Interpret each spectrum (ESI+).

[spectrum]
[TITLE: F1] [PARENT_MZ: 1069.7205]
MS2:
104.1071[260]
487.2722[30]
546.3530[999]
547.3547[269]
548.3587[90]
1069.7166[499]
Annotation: Ion formula C52H108N2NaO14P2+; adduct and structure open. Some main peaks are unassigned, so the spectrum may be mixed. RT 425 s.

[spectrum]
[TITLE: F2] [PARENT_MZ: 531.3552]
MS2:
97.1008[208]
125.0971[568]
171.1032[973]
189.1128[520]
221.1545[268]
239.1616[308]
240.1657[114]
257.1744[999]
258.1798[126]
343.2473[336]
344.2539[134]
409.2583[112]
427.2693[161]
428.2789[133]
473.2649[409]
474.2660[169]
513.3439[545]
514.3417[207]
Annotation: Best ion formula, uncertain: C28H51O9+. RT 402 s.
Fragment ions: 97.1008 C7H13+; 125.0971 C8H13O+; 189.1128 C9H17O4+; 221.1545 C14H21O2+; 257.1744 C14H25O4+; 343.2473 C19H35O5+ (loss of C9H16O4); 427.2693 C23H39O7+ (loss of C5H12O2); 428.2789 C23H40O7+•; 513.3439 C28H49O8+ (loss of H2O)
Structure candidates for C28H50O9 [M+H]+, most likely first: CC(C)(CO)COC(=O)CCCCCCCC(=O)OCC(C)(C)COC(=O)CCCCCCCC(=O)O (in silico), p=0.10; other, p=0.90

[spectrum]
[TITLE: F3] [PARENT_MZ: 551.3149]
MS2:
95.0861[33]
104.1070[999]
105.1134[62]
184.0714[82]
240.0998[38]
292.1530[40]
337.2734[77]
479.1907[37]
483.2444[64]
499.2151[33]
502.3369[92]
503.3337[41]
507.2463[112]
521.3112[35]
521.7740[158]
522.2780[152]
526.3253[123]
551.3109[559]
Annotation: By mass alone: 105.1134 C3H13N4+, 104.1070 C5H14NO+. RT 378 s.

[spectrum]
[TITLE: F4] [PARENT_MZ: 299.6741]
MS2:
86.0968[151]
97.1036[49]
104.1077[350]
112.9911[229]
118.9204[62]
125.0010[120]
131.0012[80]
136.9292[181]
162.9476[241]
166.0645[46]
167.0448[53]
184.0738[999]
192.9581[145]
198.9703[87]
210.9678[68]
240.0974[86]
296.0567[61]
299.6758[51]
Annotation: By mass alone: 86.0968 C5H12N+. RT 425 s.

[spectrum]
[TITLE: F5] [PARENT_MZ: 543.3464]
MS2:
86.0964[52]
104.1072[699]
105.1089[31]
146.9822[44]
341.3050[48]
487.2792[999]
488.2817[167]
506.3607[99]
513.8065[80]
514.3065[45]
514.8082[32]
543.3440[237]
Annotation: By mass alone: 104.1072 C5H14NO+, 86.0964 C5H12N+. RT 425 s.

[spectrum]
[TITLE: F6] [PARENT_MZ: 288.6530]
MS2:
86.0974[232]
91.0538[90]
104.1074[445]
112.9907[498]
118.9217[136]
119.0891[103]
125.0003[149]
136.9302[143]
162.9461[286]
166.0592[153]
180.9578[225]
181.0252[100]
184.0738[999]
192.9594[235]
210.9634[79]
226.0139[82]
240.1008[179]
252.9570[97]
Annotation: Unknown. RT 378 s.

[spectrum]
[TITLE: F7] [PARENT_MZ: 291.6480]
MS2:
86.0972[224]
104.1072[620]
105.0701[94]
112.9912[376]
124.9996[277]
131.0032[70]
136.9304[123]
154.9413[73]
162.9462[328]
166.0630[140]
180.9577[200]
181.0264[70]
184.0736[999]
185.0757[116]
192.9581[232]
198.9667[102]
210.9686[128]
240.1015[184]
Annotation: By mass alone: 86.0972 C5H12N+. RT 378 s.

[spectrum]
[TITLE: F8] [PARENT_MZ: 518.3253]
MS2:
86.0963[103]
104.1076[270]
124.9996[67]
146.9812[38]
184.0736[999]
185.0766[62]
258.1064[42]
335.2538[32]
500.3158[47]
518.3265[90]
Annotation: Likely formula C26H48NO7P ([M+H]+, ion C26H49NO7P+). Likely class: Glycerophospholipids. RT 358 s.
Fragment ions: 86.0963 C5H12N+; 104.1076 C5H14NO+; 124.9996 C2H6O4P+; 500.3158 C26H47NO6P+ (loss of H2O); 518.3265 C26H49NO7P+ (precursor)

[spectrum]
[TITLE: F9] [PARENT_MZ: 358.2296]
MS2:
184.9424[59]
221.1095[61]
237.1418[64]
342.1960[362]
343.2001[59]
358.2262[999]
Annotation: Candidate ion formulas, none certain: C24H28N3+ 0.11. RT 338 s.

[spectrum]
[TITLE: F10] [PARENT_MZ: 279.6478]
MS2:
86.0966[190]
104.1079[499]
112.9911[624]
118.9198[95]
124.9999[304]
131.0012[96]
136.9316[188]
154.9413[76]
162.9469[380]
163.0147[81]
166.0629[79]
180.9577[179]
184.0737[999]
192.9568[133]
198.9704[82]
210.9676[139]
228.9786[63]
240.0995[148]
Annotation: Unassigned. RT 376 s.

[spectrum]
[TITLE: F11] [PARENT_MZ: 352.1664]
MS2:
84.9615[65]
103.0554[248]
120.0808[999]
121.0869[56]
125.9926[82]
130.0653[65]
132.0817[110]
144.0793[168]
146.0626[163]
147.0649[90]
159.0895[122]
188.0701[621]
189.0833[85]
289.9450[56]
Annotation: [M+H]+ of C20H21N3O3; probably H-phe-trp-oh, NC(Cc1ccccc1)C(=O)NC(Cc1c[nH]c2ccccc12)C(=O)O or a near isomer. Likely class: Carboxylic acids and derivatives. This scan alone may not settle the call. RT 201 s.
Fragment ions: 103.0554 C8H7+; 120.0808 C8H10N+; 130.0653 C9H8N+; 132.0817 C9H10N+; 188.0701 C11H10NO2+ (loss of C9H12N2O)
Structure candidates for C20H21N3O3 [M+H]+, most likely first: H-phe-trp-oh, NC(Cc1ccccc1)C(=O)NC(Cc1c[nH]c2ccccc12)C(=O)O, p=0.79; other, p=0.21

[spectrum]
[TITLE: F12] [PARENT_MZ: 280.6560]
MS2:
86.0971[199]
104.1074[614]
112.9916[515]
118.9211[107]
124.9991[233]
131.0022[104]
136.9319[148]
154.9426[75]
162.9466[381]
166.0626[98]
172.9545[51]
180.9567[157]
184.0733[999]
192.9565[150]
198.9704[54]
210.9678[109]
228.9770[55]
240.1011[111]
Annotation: Reads as inorganic or metal-containing ion. RT 398 s.

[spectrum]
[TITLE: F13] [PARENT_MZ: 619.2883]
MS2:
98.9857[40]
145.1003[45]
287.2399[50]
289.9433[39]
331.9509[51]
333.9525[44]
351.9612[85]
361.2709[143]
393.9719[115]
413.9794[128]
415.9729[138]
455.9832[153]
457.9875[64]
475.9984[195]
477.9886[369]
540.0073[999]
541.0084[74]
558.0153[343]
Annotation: Ion formula C27H49NaO12P+; adduct and structure open. Another ion of the same compound would help confirm this. Some main peaks are unassigned, so the spectrum may be mixed. RT 366 s.

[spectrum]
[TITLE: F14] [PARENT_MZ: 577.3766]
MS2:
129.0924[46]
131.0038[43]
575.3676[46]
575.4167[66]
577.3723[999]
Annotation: Best ion formula, uncertain: C33H53O8+. RT 429 s.

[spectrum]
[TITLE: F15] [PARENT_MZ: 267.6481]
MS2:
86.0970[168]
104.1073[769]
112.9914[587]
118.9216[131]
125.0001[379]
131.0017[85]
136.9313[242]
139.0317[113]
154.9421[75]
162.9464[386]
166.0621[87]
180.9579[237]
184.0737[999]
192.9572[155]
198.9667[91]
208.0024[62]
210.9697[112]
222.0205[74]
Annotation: No confident match or formula. RT 389 s.

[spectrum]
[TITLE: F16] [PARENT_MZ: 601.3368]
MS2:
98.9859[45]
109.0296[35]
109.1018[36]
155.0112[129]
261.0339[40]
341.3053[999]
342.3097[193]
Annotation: Likely the lipid LPI 18:0 (C27H53O12P, [M+H]+). RT 412 s.
Fragment ions: 155.0112 C3H8O5P+; 341.3053 C21H41O3+

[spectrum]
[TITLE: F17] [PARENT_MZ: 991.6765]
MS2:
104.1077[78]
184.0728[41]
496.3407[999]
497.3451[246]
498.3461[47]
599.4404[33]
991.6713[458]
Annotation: Best ion formula, uncertain: C48H101N2O14P2+. Likely class: Glycerophospholipids. RT 387 s.
Fragment ions: 104.1077 C5H14NO+; 496.3407 C24H51NO7P+; 991.6713 C48H101N2O14P2+ (precursor)

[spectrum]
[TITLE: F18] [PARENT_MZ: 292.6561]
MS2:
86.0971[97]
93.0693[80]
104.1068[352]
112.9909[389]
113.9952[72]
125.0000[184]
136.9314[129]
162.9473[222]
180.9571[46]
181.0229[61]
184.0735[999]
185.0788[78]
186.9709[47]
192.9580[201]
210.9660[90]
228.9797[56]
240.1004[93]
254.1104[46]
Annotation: By mass alone: 86.0971 C5H12N+. RT 390 s.

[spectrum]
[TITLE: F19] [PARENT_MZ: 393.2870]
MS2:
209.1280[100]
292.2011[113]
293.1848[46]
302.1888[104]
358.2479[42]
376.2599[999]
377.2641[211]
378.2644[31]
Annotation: [M+NH4]+ of C21H33N3O3; best candidate, uncertain: CC(C)(C)C(=O)Nc1cc(NC(=O)C(C)(C)C)cc(NC(=O)C(C)(C)C)c1. RT 335 s.
Fragment ions: 209.1280 C11H17N2O2+ (loss of C10H20N2O); 302.1888 C19H26O3+•; 376.2599 C21H34N3O3+ (loss of NH3)
Structure candidates for C21H33N3O3 [M+NH4]+, most likely first: CC(C)(C)C(=O)Nc1cc(NC(=O)C(C)(C)C)cc(NC(=O)C(C)(C)C)c1, p=0.67; N-[3,5-bis(2-methylbutanoylamino)phenyl]-2-methylbutanamide, CCC(C)C(=O)Nc1cc(NC(=O)C(C)CC)cc(NC(=O)C(C)CC)c1, p=0.05; other, p=0.28

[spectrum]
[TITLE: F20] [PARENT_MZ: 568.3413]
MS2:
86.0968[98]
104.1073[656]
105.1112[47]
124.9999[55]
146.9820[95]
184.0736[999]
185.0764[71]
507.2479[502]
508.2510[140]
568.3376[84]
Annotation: Likely the lipid LPC 22:6 (C30H50NO7P, [M+H]+). RT 377 s.
Fragment ions: 86.0968 C5H12N+; 104.1073 C5H14NO+; 124.9999 C2H6O4P+; 568.3376 C30H51NO7P+ (precursor)

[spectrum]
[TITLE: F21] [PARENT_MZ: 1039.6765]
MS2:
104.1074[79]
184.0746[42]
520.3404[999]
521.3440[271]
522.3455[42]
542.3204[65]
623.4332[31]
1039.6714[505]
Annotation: Best ion formula, uncertain: C52H101N2O14P2+. Some main peaks are unassigned, so the spectrum may be mixed. RT 376 s.

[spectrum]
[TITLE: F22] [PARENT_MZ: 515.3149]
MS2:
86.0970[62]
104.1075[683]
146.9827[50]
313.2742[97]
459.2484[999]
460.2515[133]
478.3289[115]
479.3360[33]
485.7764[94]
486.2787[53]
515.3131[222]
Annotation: By mass alone: 104.1075 C5H14NO+, 86.0970 C5H12N+. RT 389 s.

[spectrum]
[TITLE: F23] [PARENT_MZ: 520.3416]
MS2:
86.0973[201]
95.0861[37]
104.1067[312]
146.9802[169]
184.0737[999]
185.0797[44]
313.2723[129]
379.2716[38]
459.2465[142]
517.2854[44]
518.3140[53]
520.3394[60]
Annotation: Tentatively the lipid LPC 18:2 (C26H50NO7P, [M+H]+). RT 384 s.
Fragment ions: 86.0973 C5H12N+; 104.1067 C5H14NO+; 520.3394 C26H51NO7P+ (precursor)

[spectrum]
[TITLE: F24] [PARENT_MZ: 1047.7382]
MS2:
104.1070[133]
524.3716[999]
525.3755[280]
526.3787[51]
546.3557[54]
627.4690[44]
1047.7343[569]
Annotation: Ion formula C52H109N2O14P2+; adduct and structure open. Some main peaks are unassigned, so the spectrum may be mixed. RT 425 s.

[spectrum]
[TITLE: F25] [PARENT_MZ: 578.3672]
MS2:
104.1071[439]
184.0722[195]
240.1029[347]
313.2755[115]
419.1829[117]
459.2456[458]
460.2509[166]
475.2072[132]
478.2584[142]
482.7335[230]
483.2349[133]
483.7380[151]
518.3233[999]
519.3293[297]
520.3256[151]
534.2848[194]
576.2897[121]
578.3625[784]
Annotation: By mass alone: 104.1071 C5H14NO+. RT 381 s.

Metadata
Organism or sample type: Homo sapiens
Mass spectrometer: maXis
Clinical group: inflammatory bowel disease
Material: blood serum
Project: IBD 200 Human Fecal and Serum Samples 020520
Keywords: human, fecal, IBD
